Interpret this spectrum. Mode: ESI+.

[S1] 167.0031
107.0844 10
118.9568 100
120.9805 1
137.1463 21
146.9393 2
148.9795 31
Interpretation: Likely inorganic or metal-containing ion. Estimated probability 0.65. RT = 1.3 min

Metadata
Organism: Fungi
MS platform: amaZon X
Study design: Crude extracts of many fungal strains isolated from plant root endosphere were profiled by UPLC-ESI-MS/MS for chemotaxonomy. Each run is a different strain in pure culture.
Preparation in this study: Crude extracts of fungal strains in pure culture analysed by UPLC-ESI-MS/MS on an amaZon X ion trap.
Run details: method: UPLC-ESI-MS/MS, amaZon X; setting: root endosphere isolate; material: crude extract of pure fungal culture
Project: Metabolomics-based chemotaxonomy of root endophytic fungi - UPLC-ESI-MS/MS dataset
